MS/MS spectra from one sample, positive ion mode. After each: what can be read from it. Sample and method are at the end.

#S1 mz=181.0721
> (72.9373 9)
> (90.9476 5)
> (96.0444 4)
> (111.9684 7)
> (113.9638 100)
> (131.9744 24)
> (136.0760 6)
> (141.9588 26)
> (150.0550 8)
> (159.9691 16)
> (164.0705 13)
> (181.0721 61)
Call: Ion formula C7H9N4O2+; adduct and structure open. Some main peaks are unassigned, so the spectrum may be mixed. RT 28 s.

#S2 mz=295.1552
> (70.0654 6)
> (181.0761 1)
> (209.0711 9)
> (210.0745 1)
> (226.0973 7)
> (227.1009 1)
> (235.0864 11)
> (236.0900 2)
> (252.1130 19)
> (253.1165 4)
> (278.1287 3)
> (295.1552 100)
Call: Mass differences fit NH3 to 278.1287. Assigned ions: 252.1130 C15H14N3O+, 235.0864 C15H11N2O+, 209.0711 C13H9N2O+. Ion C17H19N4O+, likely [M+H]+ of C17H18N4O; structure open. Confidence 1.00. RT 36 s.
Ranked candidates for C17H18N4O [M+H]+: O=C1CC=CC2=C1C(N1CCNCC1)=Nc1ccccc1N2 0.24; 6-piperazin-1-yl-11H-benzo[b][1,4]benzodiazepin-3-ol, Oc1ccc2c(c1)N=C(N1CCNCC1)c1ccccc1N2 0.12; other 0.64

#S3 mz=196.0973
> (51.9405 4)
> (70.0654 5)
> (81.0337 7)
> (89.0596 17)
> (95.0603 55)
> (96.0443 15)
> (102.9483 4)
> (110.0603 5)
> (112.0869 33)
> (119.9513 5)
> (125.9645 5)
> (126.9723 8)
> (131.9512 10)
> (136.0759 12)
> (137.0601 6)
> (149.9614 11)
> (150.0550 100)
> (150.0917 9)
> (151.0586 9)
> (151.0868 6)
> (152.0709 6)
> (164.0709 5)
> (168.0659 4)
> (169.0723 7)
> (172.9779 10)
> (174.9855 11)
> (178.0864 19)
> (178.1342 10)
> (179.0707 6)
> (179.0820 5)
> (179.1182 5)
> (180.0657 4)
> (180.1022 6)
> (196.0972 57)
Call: Mass differences fit H2O to 178.0864, C2H6O to 150.0550, C2H4O2 to 136.0759. Peaks explained: 178.0864 C10H12NO2+, 150.0917 C9H12NO+, 150.0550 C8H8NO2+, 136.0759 C8H10NO+, 96.0443 C5H6NO+, 89.0596 C4H9O2+. Ion C10H14NO3+, likely [M+H]+ of C10H13NO3; structure open. Confidence 0.83. RT 39 s.

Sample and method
Species: Homo sapiens
Instrument: Q Exactive
Run details: material: stool; method: positive mode, Q Exactive; clinical group: schizophrenia
Project: Schizophrenia and aging study
Keywords: Metabolomics, Stool, LC/MS
Accession: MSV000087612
